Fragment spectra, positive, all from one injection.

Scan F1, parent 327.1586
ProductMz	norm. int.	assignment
91.0551	18	C7H7+
94.0385	10
103.0552	9
105.0661	8
122.0363	17	C7H6O2+•
131.0496	17	C9H7O+
133.0647	18	C9H9O+
137.0605	100	C8H9O2+
138.0646	12
157.0676	8
163.0745	48	C10H11O2+
177.1024	9
209.1457	9
285.2782	8
289.1805	8
295.1356	23
312.1166	8
327.1571	19	C20H23O4+ (precursor)
Composition C20H23O4+; not identified further. Observed at 161 s.
Chance of each structure for C20H26O6 [M+H-2H2O]+: Secoisolariciresinol, COc1cc(CC(CO)C(CO)Cc2ccc(O)c(OC)c2)ccc1O 0.26; something else 0.74

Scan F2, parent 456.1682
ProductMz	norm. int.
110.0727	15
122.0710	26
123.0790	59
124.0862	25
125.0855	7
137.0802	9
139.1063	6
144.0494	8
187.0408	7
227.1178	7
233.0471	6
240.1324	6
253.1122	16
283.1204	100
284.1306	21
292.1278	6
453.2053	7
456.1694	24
Low-mass fragments fit 124.0862 C6H10N3+, 122.0710 C6H8N3+. Observed at 127 s.

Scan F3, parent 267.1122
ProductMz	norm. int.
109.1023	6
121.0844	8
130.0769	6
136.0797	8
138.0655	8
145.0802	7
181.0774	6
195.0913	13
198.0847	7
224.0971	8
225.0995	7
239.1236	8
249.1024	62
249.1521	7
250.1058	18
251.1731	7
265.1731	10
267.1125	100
Likely formula C16H14N2O2 ([M+H]+, ion C16H15N2O2+). Observed at 195 s.

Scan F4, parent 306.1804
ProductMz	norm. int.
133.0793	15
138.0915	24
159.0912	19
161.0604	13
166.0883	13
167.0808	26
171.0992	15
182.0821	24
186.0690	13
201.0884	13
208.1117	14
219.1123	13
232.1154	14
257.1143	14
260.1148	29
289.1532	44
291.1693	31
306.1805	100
Candidate ion formulas, none certain: C16H24N3O3+ (55% of fragment height). The first would be C16H23N3O3 as [M+H]+. If C16H24N3O3+: peaks explained: 289.1532 C16H21N2O3+, 219.1123 C12H15N2O2+, 208.1117 C15H14N+, 167.0808 C8H11N2O2+, 161.0604 C10H9O2+, 159.0912 C10H11N2+, 138.0915 C8H12NO+. Neutral losses: NH3 to 289.1532. Observed at 135 s.

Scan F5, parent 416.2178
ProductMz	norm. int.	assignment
89.0579	9
126.0902	5	C7H12NO+
133.0843	7
211.0856	6	C13H11N2O+
213.1007	9
227.1175	8	C14H15N2O+
255.1127	17	C15H15N2O2+
256.1145	10
273.1230	100	C15H17N2O3+
274.1243	24
416.2158	46	C22H30N3O5+ (precursor)
Ion formula probably C22H30N3O5+. Observed at 141 s.

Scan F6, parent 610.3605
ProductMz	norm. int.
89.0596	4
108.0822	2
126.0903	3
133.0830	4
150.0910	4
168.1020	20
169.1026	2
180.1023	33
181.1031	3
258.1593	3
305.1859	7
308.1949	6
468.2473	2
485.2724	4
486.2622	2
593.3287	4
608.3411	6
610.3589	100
Low-mass fragments fit 168.1020 C9H14NO2+, 150.0910 C9H12NO+, 89.0596 C4H9O2+. Observed at 175 s.

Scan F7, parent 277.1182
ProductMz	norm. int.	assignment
130.0617	18
137.0463	12	C7H7NO2+•
157.0773	40
158.0844	17	C10H10N2+•
169.0718	12
171.0901	30
172.1009	34
173.1064	97	C11H13N2+
182.0831	14	C12H10N2+•
185.1044	34
197.1086	13
201.1023	16	C12H13N2O+ loss of C2H4O3
213.1025	45	C13H13N2O+ loss of CH2O2 + H2O
215.1133	12
231.1130	44	C13H15N2O2+ loss of CH2O2
232.1135	41
233.1073	12
277.1173	100	C14H17N2O4+ (precursor)
Likely formula C14H16N2O4 ([M+H]+, ion C14H17N2O4+). Observed at 155 s.

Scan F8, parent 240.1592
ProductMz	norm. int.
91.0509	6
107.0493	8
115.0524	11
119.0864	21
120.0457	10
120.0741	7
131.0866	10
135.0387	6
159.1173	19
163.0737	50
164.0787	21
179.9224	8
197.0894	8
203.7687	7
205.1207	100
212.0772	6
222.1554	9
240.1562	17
Ion formula probably C13H22NO3+. A better scan would help confirm this. Observed at 164 s.

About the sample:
Sample origin: Homo sapiens
Acquired on: maXis
Extract: 90% ethanol
Material: feces (swab extract)
Title: AMG 500 09202016
Tags: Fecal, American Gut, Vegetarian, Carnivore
